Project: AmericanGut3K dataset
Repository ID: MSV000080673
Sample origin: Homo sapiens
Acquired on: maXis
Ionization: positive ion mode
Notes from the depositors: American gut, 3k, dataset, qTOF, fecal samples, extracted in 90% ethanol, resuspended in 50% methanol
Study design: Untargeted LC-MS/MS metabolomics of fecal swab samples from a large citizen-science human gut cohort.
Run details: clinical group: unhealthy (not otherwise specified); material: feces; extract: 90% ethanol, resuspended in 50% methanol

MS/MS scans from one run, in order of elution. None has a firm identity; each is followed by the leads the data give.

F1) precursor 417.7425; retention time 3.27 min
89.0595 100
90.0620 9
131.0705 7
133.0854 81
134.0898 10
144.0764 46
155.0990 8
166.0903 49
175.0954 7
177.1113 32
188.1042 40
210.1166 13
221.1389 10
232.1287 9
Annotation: Small ions: 144.0764 C5H10N3O2+, 133.0854 C6H13O3+, 89.0595 C4H9O2+. Possible markers: 133.0854 (polyethylene glycol unit), 89.0595 (polyethylene glycol unit).

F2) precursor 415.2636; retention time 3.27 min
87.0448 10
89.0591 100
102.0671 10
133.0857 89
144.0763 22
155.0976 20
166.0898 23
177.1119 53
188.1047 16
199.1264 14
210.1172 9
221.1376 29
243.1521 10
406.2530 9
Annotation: Small ions: 144.0763 C5H10N3O2+, 133.0857 C6H13O3+, 89.0591 C4H9O2+. Possible markers: 133.0857 (polyethylene glycol unit), 89.0591 (polyethylene glycol unit).

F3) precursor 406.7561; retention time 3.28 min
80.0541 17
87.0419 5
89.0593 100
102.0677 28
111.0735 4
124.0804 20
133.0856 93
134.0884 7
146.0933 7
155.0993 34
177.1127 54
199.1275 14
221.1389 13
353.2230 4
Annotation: Small ions: 133.0856 C6H13O3+, 89.0593 C4H9O2+. Possible markers: 133.0856 (polyethylene glycol unit), 89.0593 (polyethylene glycol unit).

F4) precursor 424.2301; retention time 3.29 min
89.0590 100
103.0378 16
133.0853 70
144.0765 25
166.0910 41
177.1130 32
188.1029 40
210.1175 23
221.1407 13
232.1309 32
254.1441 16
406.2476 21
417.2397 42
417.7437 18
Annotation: Likely magnesium adduct ion: MgC16H37N4O5Cl+.

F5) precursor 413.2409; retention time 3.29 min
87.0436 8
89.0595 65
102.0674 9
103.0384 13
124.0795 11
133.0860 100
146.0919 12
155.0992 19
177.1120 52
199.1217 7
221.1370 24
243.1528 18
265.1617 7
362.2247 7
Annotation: Likely magnesium adduct ion: MgC15H39N3O6S+.

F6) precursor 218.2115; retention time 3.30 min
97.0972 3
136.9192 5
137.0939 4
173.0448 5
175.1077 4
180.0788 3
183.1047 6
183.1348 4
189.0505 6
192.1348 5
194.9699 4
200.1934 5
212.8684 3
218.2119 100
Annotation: Ion formula probably C12H28NO2+. This scan alone may not settle the call.

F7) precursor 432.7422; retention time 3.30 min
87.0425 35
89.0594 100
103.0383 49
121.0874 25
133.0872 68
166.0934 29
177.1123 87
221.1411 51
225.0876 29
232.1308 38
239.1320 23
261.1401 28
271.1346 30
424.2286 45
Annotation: Small ions: 103.0383 C4H7O3+, 89.0594 C4H9O2+. Possible markers: 89.0594 (polyethylene glycol unit).

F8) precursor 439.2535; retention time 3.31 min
87.0433 10 C4H7O2+
89.0595 100 C4H9O2+
131.0719 7
133.0851 75 C6H13O3+
144.0770 24
155.0984 9
166.0904 29
175.0945 8
177.1112 46 C8H17O4+
188.1040 28
199.1251 12
210.1154 18
221.1391 21
439.2514 10 precursor
Annotation: Ion formula probably C20H39O10+. Another ion of the same compound would help confirm this.

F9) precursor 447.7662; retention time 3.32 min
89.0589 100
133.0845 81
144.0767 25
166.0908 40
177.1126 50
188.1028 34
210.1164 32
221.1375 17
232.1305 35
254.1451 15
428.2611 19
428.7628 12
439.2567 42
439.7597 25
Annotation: Small ions: 89.0589 C4H9O2+. Possible markers: 89.0589 (polyethylene glycol unit).

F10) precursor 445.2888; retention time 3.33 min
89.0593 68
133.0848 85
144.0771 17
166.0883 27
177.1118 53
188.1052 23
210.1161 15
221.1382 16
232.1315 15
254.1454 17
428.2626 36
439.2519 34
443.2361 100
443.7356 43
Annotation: Small ions: 89.0593 C4H9O2+. Possible markers: 89.0593 (polyethylene glycol unit).

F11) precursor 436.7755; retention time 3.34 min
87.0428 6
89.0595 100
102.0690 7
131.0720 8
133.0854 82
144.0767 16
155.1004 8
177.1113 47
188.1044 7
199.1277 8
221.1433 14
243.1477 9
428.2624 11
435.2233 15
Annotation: Small ions: 133.0854 C6H13O3+, 89.0595 C4H9O2+. Possible markers: 133.0854 (polyethylene glycol unit), 89.0595 (polyethylene glycol unit).

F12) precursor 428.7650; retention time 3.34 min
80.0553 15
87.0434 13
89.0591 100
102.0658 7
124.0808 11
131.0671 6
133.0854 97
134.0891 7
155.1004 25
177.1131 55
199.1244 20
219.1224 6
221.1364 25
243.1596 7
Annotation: Small ions: 133.0854 C6H13O3+, 102.0658 C3H8N3O+, 89.0591 C4H9O2+, 87.0434 C4H7O2+. Possible markers: 133.0854 (polyethylene glycol unit), 89.0591 (polyethylene glycol unit).

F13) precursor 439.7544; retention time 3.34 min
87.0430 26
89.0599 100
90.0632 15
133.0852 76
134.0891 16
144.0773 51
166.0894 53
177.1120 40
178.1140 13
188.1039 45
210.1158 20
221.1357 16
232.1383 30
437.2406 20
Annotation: Small ions: 133.0852 C6H13O3+, 89.0599 C4H9O2+. Possible markers: 133.0852 (polyethylene glycol unit), 89.0599 (polyethylene glycol unit).

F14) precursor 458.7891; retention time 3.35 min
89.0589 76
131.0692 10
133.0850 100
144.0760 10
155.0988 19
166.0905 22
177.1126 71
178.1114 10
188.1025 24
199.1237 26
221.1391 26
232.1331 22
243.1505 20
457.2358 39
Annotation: Small ions: 144.0760 C5H10N3O2+, 89.0589 C4H9O2+. Possible markers: 89.0589 (polyethylene glycol unit).

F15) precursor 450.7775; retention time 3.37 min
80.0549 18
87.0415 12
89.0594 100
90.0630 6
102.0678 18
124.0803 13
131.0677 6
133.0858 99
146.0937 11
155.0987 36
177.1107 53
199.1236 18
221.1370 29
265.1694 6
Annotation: Small ions: 133.0858 C6H13O3+, 89.0594 C4H9O2+. Possible markers: 133.0858 (polyethylene glycol unit), 89.0594 (polyethylene glycol unit).

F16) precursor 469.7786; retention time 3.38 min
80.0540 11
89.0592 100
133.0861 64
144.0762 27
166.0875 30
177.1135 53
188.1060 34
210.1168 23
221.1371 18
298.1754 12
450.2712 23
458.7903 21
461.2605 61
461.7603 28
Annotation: Small ions: 144.0762 C5H10N3O2+, 89.0592 C4H9O2+. Possible markers: 89.0592 (polyethylene glycol unit).

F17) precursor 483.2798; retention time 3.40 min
87.0438 17 C4H7O2+
89.0591 74 C4H9O2+
124.0781 9
133.0856 100 C6H13O3+
144.0784 20
155.0996 10
166.0904 26
177.1129 40
188.1053 19
199.1227 18
210.1145 17
221.1382 11 C10H21O5+
232.1299 10
481.2602 19
Annotation: Ion formula probably C22H43O11+. Another ion of the same compound would help confirm this.

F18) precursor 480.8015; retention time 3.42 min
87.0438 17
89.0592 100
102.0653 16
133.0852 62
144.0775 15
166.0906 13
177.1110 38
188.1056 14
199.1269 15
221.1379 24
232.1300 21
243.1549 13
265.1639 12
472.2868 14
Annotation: Small ions: 133.0852 C6H13O3+, 102.0653 C3H8N3O+, 89.0592 C4H9O2+, 87.0438 C4H7O2+. Possible markers: 133.0852 (polyethylene glycol unit), 89.0592 (polyethylene glycol unit).

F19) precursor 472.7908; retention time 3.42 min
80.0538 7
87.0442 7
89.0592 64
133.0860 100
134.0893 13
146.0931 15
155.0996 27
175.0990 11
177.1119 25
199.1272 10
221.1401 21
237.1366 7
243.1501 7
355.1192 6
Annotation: Small ions: 133.0860 C6H13O3+, 89.0592 C4H9O2+, 87.0442 C4H7O2+. Possible markers: 133.0860 (polyethylene glycol unit), 89.0592 (polyethylene glycol unit).

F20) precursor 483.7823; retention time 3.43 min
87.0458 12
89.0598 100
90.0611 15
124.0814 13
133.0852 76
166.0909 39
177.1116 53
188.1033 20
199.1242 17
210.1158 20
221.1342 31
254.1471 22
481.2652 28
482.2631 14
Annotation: Small ions: 133.0852 C6H13O3+, 89.0598 C4H9O2+. Possible markers: 133.0852 (polyethylene glycol unit), 89.0598 (polyethylene glycol unit).

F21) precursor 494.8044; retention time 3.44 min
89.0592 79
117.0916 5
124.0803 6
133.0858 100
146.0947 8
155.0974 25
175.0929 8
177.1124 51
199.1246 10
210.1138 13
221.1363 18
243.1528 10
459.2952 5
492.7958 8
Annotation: Small ions: 133.0858 C6H13O3+, 89.0592 C4H9O2+. Possible markers: 133.0858 (polyethylene glycol unit), 89.0592 (polyethylene glycol unit).

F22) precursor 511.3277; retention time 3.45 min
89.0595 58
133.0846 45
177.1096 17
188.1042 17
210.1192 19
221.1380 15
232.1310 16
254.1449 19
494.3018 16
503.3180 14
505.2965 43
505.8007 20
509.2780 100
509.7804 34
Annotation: Ion formula probably C28H47O8+. This scan alone may not settle the call. Much of the strong signal is not assigned to this ion.

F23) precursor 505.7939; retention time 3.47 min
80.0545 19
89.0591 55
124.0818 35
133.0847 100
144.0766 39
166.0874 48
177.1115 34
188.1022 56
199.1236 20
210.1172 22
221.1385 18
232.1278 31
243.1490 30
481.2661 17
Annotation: Small ions: 144.0766 C5H10N3O2+, 89.0591 C4H9O2+. Possible markers: 89.0591 (polyethylene glycol unit).

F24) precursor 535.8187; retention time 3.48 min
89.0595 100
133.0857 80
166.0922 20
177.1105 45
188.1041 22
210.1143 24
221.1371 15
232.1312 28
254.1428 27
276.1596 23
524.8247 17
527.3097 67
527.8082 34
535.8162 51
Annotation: Small ions: 133.0857 C6H13O3+, 89.0595 C4H9O2+. Possible markers: 133.0857 (polyethylene glycol unit), 89.0595 (polyethylene glycol unit).

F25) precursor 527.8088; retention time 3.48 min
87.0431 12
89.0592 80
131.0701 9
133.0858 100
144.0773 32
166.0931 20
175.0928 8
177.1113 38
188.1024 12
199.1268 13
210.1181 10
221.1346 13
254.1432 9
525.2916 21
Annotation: Small ions: 133.0858 C6H13O3+, 131.0701 C6H11O3+, 89.0592 C4H9O2+. Possible markers: 133.0858 (polyethylene glycol unit), 89.0592 (polyethylene glycol unit).

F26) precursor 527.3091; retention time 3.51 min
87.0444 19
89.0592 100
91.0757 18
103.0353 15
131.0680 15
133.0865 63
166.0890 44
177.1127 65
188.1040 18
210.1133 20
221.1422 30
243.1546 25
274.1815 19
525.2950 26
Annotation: Small ions: 89.0592 C4H9O2+, 87.0444 C4H7O2+. Possible markers: 89.0592 (polyethylene glycol unit).

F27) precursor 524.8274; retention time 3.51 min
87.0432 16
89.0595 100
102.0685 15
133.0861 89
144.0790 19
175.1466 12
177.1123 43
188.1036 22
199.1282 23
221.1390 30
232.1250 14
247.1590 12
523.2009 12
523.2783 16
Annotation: Small ions: 133.0861 C6H13O3+, 89.0595 C4H9O2+, 87.0432 C4H7O2+. Possible markers: 133.0861 (polyethylene glycol unit), 89.0595 (polyethylene glycol unit).

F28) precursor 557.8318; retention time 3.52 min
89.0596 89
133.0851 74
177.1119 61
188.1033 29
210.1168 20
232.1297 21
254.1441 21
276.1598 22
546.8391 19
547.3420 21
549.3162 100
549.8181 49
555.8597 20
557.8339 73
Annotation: Small ions: 133.0851 C6H13O3+, 89.0596 C4H9O2+. Possible markers: 133.0851 (polyethylene glycol unit), 89.0596 (polyethylene glycol unit).

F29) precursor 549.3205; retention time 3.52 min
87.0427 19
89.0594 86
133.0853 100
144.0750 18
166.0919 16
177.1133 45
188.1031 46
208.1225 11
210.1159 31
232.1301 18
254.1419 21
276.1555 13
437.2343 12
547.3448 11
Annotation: Small ions: 133.0853 C6H13O3+, 89.0594 C4H9O2+. Possible markers: 133.0853 (polyethylene glycol unit), 89.0594 (polyethylene glycol unit).
